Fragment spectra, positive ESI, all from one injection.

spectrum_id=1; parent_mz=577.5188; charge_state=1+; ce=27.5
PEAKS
	57.0702 / 0.75 <C4H9+>
	67.0542 / 0.21 <C5H7+>
	69.0699 / 0.52 <C5H9+>
	71.0854 / 0.83 <C5H11+>
	81.0698 / 0.48 <C6H9+>
	83.0855 / 0.73 <C6H11+>
	85.1011 / 0.53 <C6H13+>
	95.0854 / 0.71 <C7H11+>
	97.1009 / 0.54 <C7H13+>
	102.1277 / 0.83
	109.1009 / 0.23 <C8H13+>
	111.1168 / 0.20 <C8H15+>
	135.1164 / 0.19 <C10H15+>
	577.5195 / 1.00 <C37H69O4+ (precursor)>
$$$$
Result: Ion formula C37H69O4+; adduct and structure open. tR 26.0 min.

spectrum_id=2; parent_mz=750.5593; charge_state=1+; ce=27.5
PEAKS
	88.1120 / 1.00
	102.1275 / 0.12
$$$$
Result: Tentative formulas, best first: C54H72NO+ 0.22. Low-mass fragments fit 102.1275 C6H16N+, 88.1120 C5H14N+. tR 26.0 min.

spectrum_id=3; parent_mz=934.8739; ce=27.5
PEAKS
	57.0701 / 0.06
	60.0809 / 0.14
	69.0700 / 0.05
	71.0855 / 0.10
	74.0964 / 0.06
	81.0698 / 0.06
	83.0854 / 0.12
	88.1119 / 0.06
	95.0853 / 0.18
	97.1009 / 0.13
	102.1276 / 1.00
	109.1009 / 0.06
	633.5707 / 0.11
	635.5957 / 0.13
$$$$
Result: Low-mass fragments fit 109.1009 C8H13+, 102.1276 C6H16N+, 97.1009 C7H13+, 95.0853 C7H11+, 88.1119 C5H14N+, 83.0854 C6H11+, 81.0698 C6H9+, 74.0964 C4H12N+, 71.0855 C5H11+, 69.0700 C5H9+, 60.0809 C3H10N+, 57.0701 C4H9+. tR 26.0 min.

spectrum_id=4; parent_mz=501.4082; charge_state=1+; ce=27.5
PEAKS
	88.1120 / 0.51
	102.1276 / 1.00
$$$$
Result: Low-mass fragments fit 102.1276 C6H16N+, 88.1120 C5H14N+. tR 26.1 min.

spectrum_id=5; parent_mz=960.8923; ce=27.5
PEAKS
	57.0703 / 0.05 <C4H9+>
	60.0810 / 0.14
	71.0855 / 0.04 <C5H11+>
	74.0965 / 0.09
	81.0699 / 0.05 <C6H9+>
	83.0856 / 0.09 <C6H11+>
	95.0856 / 0.10 <C7H11+>
	97.1011 / 0.05 <C7H13+>
	102.1276 / 1.00
	109.1009 / 0.08 <C8H13+>
	603.5345 / 0.05 <C39H71O4+>
	661.6069 / 0.16
$$$$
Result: Ion formula C61H118NO6+; adduct and structure open. Likely class: Glycerolipids. This scan alone may not settle the call. tR 25.9 min.

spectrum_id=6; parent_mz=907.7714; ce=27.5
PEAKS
	57.0702 / 0.45 <C4H9+>
	71.0855 / 0.46 <C5H11+>
	81.0698 / 0.45 <C6H9+>
	83.0854 / 0.42 <C6H11+>
	85.1012 / 0.51 <C6H13+>
	95.0856 / 0.55 <C7H11+>
	97.1010 / 0.44 <C7H13+>
	102.1274 / 1.00
	109.1010 / 0.34 <C8H13+>
	605.5504 / 0.59 <C39H73O4+>
	606.5504 / 0.77
	607.5622 / 0.40 <C37H76NaO4+>
	608.5657 / 0.48
	907.7656 / 0.40 <C57H104NaO6+ (precursor)>
$$$$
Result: Ion formula probably C57H104NaO6+. The spectrum may be mixed. tR 25.8 min.

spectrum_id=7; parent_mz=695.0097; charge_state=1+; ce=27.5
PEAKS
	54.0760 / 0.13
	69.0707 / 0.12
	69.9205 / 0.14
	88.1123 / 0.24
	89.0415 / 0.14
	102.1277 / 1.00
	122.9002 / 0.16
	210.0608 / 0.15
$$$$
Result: Low-mass fragments fit 102.1277 C6H16N+, 88.1123 C5H14N+. tR 26.1 min.

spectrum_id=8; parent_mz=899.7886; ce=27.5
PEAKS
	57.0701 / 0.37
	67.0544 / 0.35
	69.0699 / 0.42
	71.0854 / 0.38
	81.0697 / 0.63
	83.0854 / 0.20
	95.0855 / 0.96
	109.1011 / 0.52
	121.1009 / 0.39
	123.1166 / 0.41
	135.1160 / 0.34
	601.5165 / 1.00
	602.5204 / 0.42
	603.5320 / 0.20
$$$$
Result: Ion formula probably C57H104NO6+. tR 25.8 min.

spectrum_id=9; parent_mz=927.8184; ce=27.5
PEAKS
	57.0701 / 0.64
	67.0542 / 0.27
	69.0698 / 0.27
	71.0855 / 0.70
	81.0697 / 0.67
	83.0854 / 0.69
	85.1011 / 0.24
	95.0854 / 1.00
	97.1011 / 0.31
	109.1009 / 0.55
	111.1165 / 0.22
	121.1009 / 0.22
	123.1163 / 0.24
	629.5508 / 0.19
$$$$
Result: Ion formula probably C59H108NO6+. tR 25.9 min.

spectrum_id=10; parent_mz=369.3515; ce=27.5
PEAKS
	69.0700 / 0.37 <C5H9+>
	71.0856 / 0.25 <C5H11+>
	81.0699 / 0.13 <C6H9+>
	95.0854 / 0.39 <C7H11+>
	102.1276 / 0.14
	109.1011 / 0.34 <C8H13+>
	111.0440 / 0.13
	111.1166 / 0.12 <C8H15+>
	129.0540 / 0.29
	135.1164 / 0.40 <C10H15+>
	147.0649 / 0.31
	147.1169 / 0.40 <C11H15+>
	161.1320 / 0.41 <C12H17+>
	369.3509 / 1.00 <C27H45+ (precursor)>
$$$$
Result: [M+H-2H2O]+ of C27H48O2; a weak lead is 5-beta-cholestan-3-beta,6-beta-diol, CC(C)CCCC(C)C1CCC2C3CC(O)C4CC(O)CCC4(C)C3CCC12C or something close to it. tR 26.0 min.

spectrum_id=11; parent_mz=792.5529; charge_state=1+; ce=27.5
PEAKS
	67.0543 / 0.18 <C5H7+>
	71.0855 / 0.16 <C5H11+>
	81.0699 / 0.20 <C6H9+>
	83.0852 / 0.18 <C6H11+>
	85.1009 / 0.12 <C6H13+>
	95.0857 / 0.31 <C7H11+>
	97.1011 / 0.20 <C7H13+>
	102.1275 / 0.34 <C6H16N+>
	109.1010 / 0.35 <C8H13+>
	184.0725 / 0.63
	341.3058 / 0.12
	370.3769 / 0.11
	377.6606 / 0.11
	651.5365 / 1.00
$$$$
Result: Ion formula C45H79NO8P+; adduct and structure open. tR 26.0 min.

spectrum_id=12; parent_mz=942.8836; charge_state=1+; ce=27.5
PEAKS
	57.0338 / 0.43 <C3H5O+>
	57.0702 / 0.79 <C4H9+>
	69.0701 / 0.12 <C5H9+>
	71.0856 / 1.00 <C5H11+>
	81.0698 / 0.12 <C6H9+>
	83.0855 / 0.08 <C6H11+>
	85.1011 / 0.74 <C6H13+>
	88.1120 / 0.20 <C5H14N+>
	95.0853 / 0.14 <C7H11+>
	97.1013 / 0.08 <C7H13+>
	99.1169 / 0.20 <C7H15+>
	113.1325 / 0.12 <C8H17+>
	315.2672 / 0.07 <C22H35O+>
	593.5848 / 0.18 <C39H77O3+>
$$$$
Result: Ion formula probably C61H116NO5+. This ion alone may not settle the call. tR 25.8 min.

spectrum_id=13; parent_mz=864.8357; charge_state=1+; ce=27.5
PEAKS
	57.0338 / 0.29 <C3H5O+>
	57.0702 / 0.80 <C4H9+>
	69.0698 / 0.22 <C5H9+>
	71.0855 / 1.00 <C5H11+>
	81.0696 / 0.17 <C6H9+>
	83.0854 / 0.37 <C6H11+>
	85.1011 / 0.60 <C6H13+>
	95.0852 / 0.21 <C7H11+>
	97.1010 / 0.37 <C7H13+>
	109.1010 / 0.22 <C8H13+>
	111.1167 / 0.19 <C8H15+>
	565.5482 / 0.19
	577.5162 / 0.20
	591.5746 / 0.30
$$$$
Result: Ion formula probably C55H110NO5+. tR 25.8 min.

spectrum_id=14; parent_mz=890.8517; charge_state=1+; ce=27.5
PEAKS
	57.0339 / 0.30 <C3H5O+>
	57.0702 / 0.69 <C4H9+>
	69.0700 / 0.40 <C5H9+>
	71.0855 / 1.00 <C5H11+>
	81.0699 / 0.30 <C6H9+>
	83.0854 / 0.52 <C6H11+>
	85.1010 / 0.65 <C6H13+>
	95.0854 / 0.51 <C7H11+>
	97.1012 / 0.41 <C7H13+>
	109.1011 / 0.35 <C8H13+>
	577.5182 / 0.86 <C37H69O4+>
	591.5441 / 0.29
	605.5466 / 0.57
	633.5773 / 0.36
$$$$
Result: Ion formula probably C57H112NO5+. tR 25.8 min.

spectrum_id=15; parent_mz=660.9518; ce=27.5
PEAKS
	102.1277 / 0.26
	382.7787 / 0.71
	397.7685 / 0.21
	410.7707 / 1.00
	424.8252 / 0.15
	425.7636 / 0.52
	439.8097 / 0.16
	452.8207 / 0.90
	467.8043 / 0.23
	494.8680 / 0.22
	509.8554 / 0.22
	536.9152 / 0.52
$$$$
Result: Likely inorganic or metal-containing ion. tR 25.8 min.

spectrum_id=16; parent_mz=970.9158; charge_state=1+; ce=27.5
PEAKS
	57.0338 / 0.32 <C3H5O+>
	57.0702 / 0.79 <C4H9+>
	69.0701 / 0.06 <C5H9+>
	71.0855 / 1.00 <C5H11+>
	83.0854 / 0.08 <C6H11+>
	85.1011 / 0.70 <C6H13+>
	88.1119 / 0.24 <C5H14N+>
	95.0854 / 0.08 <C7H11+>
	97.1011 / 0.08 <C7H13+>
	99.1166 / 0.19 <C7H15+>
	111.1163 / 0.05 <C8H15+>
	113.1325 / 0.06 <C8H17+>
	203.1798 / 0.06 <C15H23+>
	621.6105 / 0.22
$$$$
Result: Ion formula probably C63H120NO5+. This ion alone may not settle the call. tR 26.0 min.

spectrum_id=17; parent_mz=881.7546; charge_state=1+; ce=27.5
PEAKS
	57.0702 / 0.54 <C4H9+>
	71.0856 / 0.48 <C5H11+>
	81.0697 / 0.22 <C6H9+>
	83.0856 / 0.21 <C6H11+>
	85.1012 / 0.25 <C6H13+>
	95.0853 / 0.20 <C7H11+>
	102.1277 / 0.17
	109.1008 / 0.19 <C8H13+>
	577.5176 / 0.28
	579.5275 / 0.23
	580.5375 / 0.24
	607.5608 / 0.21 <C37H76NaO4+>
	608.5641 / 0.18
	881.7592 / 1.00 <C55H102NaO6+ (precursor)>
$$$$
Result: Ion formula probably C55H102NaO6+. tR 25.9 min.

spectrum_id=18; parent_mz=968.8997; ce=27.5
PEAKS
	57.0338 / 0.40 <C3H5O+>
	57.0702 / 0.74 <C4H9+>
	71.0855 / 1.00 <C5H11+>
	83.0853 / 0.14 <C6H11+>
	85.1010 / 0.81 <C6H13+>
	88.1120 / 0.29
	95.0852 / 0.11 <C7H11+>
	97.1010 / 0.16 <C7H13+>
	99.1164 / 0.12 <C7H15+>
	113.1326 / 0.09 <C8H17+>
	621.6177 / 0.13 <C41H81O3+>
	771.3937 / 0.08
	855.0845 / 0.09
	898.7667 / 0.10
$$$$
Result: Ion formula probably C63H118NO5+. tR 25.8 min.

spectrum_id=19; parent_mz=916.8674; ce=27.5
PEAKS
	57.0337 / 0.24 <C3H5O+>
	57.0703 / 0.81 <C4H9+>
	60.0810 / 0.24
	67.0542 / 0.45 <C5H7+>
	69.0700 / 0.42 <C5H9+>
	71.0857 / 0.85 <C5H11+>
	81.0699 / 0.43 <C6H9+>
	83.0854 / 0.49 <C6H11+>
	85.1010 / 0.67 <C6H13+>
	88.1118 / 0.50
	95.0854 / 0.70 <C7H11+>
	97.1011 / 0.59 <C7H13+>
	111.1167 / 0.40 <C8H15+>
	603.5316 / 1.00 <C39H71O4+>
$$$$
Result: Ion formula probably C59H114NO5+. tR 25.8 min.

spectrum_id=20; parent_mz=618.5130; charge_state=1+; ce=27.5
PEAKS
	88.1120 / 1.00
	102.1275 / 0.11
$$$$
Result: Low-mass fragments fit 102.1275 C6H16N+, 88.1120 C5H14N+. tR 26.0 min.

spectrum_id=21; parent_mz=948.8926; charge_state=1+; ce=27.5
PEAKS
	57.0702 / 0.65 <C4H9+>
	69.0699 / 0.45 <C5H9+>
	71.0855 / 0.80 <C5H11+>
	81.0697 / 0.64 <C6H9+>
	83.0855 / 0.78 <C6H11+>
	85.1010 / 0.65 <C6H13+>
	88.1119 / 0.99
	95.0854 / 1.00 <C7H11+>
	97.1012 / 0.66 <C7H13+>
	102.1275 / 0.77
	109.1012 / 0.64 <C8H13+>
	577.5163 / 0.74 <C37H69O4+>
	649.6127 / 0.83 <C42H81O4+>
	675.6259 / 0.65 <C44H83O4+>
$$$$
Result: Ion formula probably C60H118NO6+. tR 25.8 min.

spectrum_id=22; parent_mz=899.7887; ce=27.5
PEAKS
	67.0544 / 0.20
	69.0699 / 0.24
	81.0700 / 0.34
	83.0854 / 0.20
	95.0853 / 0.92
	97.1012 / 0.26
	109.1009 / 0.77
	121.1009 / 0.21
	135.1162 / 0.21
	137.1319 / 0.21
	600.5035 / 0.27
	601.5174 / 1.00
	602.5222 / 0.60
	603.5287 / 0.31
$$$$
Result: Ion formula probably C57H104NO6+. tR 26.0 min.

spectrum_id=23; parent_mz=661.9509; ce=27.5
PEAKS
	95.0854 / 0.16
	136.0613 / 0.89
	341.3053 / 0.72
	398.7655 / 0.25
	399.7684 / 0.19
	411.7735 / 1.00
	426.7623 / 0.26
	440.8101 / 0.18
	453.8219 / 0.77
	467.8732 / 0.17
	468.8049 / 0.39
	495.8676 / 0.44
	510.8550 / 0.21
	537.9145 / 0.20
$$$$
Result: Low-mass fragments fit 136.0613 C5H6N5+, 95.0854 C7H11+. tR 25.9 min.

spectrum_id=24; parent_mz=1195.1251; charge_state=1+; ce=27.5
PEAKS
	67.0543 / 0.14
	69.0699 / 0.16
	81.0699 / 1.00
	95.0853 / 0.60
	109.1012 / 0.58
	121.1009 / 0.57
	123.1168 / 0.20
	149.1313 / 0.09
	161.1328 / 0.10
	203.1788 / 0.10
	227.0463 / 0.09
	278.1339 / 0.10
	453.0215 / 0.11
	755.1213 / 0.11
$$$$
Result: Low-mass fragments fit 161.1328 C12H17+, 123.1168 C9H15+, 121.1009 C9H13+, 109.1012 C8H13+, 95.0853 C7H11+, 81.0699 C6H9+, 69.0699 C5H9+, 67.0543 C5H7+. tR 26.0 min.

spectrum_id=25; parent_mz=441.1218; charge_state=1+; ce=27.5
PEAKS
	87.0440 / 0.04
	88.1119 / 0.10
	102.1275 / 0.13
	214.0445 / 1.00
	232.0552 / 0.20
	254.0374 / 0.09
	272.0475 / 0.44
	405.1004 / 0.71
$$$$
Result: Mass differences fit 2 H2O to 405.1004. Low-mass fragments fit 102.1275 C6H16N+, 88.1119 C5H14N+. tR 26.1 min.

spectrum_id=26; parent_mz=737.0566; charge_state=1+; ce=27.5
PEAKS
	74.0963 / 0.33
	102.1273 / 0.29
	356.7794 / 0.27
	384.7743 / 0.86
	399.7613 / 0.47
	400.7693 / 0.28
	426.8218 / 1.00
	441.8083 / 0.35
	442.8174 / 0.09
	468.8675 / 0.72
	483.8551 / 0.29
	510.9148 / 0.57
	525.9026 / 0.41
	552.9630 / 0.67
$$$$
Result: Low-mass fragments fit 102.1273 C6H16N+, 74.0963 C4H12N+. tR 25.9 min.

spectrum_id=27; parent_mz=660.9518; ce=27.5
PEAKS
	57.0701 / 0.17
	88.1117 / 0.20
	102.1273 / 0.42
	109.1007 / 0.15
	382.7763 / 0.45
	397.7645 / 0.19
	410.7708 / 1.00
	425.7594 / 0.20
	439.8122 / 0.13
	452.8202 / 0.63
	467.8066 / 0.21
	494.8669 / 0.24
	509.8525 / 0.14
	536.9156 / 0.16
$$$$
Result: Likely inorganic or metal-containing ion. tR 26.0 min.

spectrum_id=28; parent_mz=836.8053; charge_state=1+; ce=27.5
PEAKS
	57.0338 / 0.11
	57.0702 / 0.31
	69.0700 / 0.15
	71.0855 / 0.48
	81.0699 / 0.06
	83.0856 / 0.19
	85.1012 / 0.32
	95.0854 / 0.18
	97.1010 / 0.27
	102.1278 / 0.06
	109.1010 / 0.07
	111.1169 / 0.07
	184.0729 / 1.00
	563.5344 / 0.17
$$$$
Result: Low-mass fragments fit 111.1169 C8H15+, 109.1010 C8H13+, 102.1278 C6H16N+, 97.1010 C7H13+, 95.0854 C7H11+, 85.1012 C6H13+, 83.0856 C6H11+, 81.0699 C6H9+, 71.0855 C5H11+, 69.0700 C5H9+, 57.0702 C4H9+, 57.0338 C3H5O+. The spectrum may be mixed. tR 25.8 min.

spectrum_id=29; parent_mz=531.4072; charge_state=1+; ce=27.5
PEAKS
	57.0702 / 0.25 <C4H9+>
	69.0699 / 0.05 <C5H9+>
	71.0856 / 0.26 <C5H11+>
	73.0284 / 0.20 <C3H5O2+>
	83.0854 / 0.05 <C6H11+>
	85.1011 / 0.21 <C6H13+>
	97.1011 / 0.08 <C7H13+>
	99.1167 / 0.04 <C7H15+>
	102.1275 / 0.09
	105.0004 / 1.00 <C3H5O2S+>
	111.1166 / 0.07 <C8H15+>
	123.0108 / 0.12 <C3H7O3S+>
$$$$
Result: Likely CCCCCCCCCCCCOC(=O)CCSCCC(=O)OCCCCCCC(O)CCCCC or a close isomer (C30H58O5S, [M+H]+). tR 25.9 min.
Chance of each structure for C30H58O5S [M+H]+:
Didodecyl 3,3'-sulphinylbispropionate, CCCCCCCCCCCCOC(=O)CC[S+]([O-])CCC(=O)OCCCCCCCCCCCC 30%
CCCCCCCCCCCCOC(=O)CCSCCC(=O)OCCCCCCC(O)CCCCC 5%
CCCCCCCCCCCCOC(=O)CCSCC(O)C(=O)OCCCCCCCCCCCC 4%
CC(C)CCCCCCCCCOC(=O)CC[S+]([O-])CCC(=O)OCCCCCCCCCC(C)C (in silico) 3%
CCCCCCCCCCCCOC(=O)CCSCCC(=O)OCCCCCCCCCCCCO (in silico) 3%
something else 55%

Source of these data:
Mass spectrometer: Thermo Q Exactive Orbitrap
Study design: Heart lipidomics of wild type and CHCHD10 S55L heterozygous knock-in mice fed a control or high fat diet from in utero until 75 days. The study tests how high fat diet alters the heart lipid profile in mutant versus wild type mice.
Run details: method: positive mode; run type: pooled QC; chromatography: Reversed phase; Imtakt Cadenza CD-C18 (150 x 2.1mm, 3um); treatment: Control Diet; sample source: Heart
Study: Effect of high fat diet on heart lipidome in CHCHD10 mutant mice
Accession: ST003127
